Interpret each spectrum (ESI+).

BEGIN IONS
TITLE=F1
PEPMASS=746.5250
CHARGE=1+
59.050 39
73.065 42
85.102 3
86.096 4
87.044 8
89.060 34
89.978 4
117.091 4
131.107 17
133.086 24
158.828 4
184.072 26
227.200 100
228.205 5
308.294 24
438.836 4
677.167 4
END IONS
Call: Best ion formula, uncertain: C36H76NO14+. Confidence 0.51. Elutes at 2.6 min.
Assigned peaks: 308.294 = C20H38NO+ | 227.200 = C14H27O2+ | 184.072 = C9H12O4+• | 133.086 = C6H13O3+ | 131.107 = C7H15O2+ | 89.060 = C4H9O2+ | 87.044 = C4H7O2+ | 73.065 = C4H9O+ | 59.050 = C3H7O+

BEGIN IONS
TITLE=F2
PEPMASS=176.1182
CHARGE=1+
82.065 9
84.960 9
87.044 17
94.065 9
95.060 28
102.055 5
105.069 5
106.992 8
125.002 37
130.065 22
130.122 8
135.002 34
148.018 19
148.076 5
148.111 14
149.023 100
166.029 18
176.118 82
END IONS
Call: Best ion formula, uncertain: C10H14N3+. This scan alone may not settle the call. Elutes at 2.4 min.

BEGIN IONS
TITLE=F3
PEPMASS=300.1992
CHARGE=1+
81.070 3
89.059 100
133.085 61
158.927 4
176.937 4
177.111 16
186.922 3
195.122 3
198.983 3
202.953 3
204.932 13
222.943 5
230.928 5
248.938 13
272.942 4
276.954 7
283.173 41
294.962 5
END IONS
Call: [M+NH4]+ of C12H26O7, probably Hexaethylene glycol, OCCOCCOCCOCCOCCOCCO. Confidence 0.83. Elutes at 0.3 min.
Candidates for C12H26O7 [M+NH4]+, with the chance of each: Hexaethylene glycol, OCCOCCOCCOCCOCCOCCO 0.83 | none of these 0.17
Assigned peaks: 133.085 = C6H13O3+ from *CCOCCOCCO | 89.059 = C4H9O2+ from *CCOCCO

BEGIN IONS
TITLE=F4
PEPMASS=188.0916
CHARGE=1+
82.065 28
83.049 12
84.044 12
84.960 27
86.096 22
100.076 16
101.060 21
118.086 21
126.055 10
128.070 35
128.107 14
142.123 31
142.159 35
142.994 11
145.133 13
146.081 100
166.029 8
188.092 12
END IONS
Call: Likely formula C8H13NO4 ([M+H]+, ion C8H14NO4+). Confidence 0.76. Elutes at 2.0 min.
Assigned peaks: 188.092 = C8H14NO4+ (precursor) | 146.081 = C6H12NO3+ loss of C2H2O | 128.070 = C6H10NO2+ loss of C2H4O2 | 126.055 = C6H8NO2+ loss of C2H6O2 | 118.086 = C5H12NO2+ loss of C3H2O2 | 101.060 = C5H9O2+ loss of C3H5NO2 | 100.076 = C5H10NO+ loss of C3H4O3 | 86.096 = C5H12N+ loss of C3H2O4 | 84.044 = C4H6NO+ loss of C4H8O3 | 83.049 = C5H7O+ loss of C3H7NO3 | 82.065 = C5H8N+ loss of C3H6O4

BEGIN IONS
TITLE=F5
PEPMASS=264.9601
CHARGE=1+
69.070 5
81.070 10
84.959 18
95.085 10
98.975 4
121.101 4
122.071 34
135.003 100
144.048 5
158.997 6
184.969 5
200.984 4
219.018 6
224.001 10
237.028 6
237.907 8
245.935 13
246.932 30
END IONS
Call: No annotation. Elutes at 0.4 min.

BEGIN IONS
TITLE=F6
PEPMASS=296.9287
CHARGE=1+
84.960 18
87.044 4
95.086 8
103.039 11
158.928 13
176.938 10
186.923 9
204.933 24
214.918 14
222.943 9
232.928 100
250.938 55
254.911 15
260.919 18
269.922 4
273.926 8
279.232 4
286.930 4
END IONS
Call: Likely inorganic or metal-containing ion. Confidence 0.80. Elutes at 0.9 min.

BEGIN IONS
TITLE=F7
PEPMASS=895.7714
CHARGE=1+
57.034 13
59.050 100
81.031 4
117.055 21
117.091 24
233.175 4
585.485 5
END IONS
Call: Small ions: 117.055 C5H9O3+, 59.050 C3H7O+, 57.034 C3H5O+. Elutes at 3.3 min.

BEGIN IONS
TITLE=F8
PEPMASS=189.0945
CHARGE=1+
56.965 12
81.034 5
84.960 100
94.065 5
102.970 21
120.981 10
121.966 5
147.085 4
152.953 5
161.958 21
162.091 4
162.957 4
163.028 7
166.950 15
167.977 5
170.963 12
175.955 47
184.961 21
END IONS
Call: Best ion formula, uncertain: C8H14NO4+. The selected precursor is its M+1 isotope peak. Elutes at 0.4 min.

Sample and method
MS platform: Q Exactive
Study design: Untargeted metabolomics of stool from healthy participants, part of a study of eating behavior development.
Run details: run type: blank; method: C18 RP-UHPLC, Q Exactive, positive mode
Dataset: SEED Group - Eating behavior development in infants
Keywords: Metabolomics
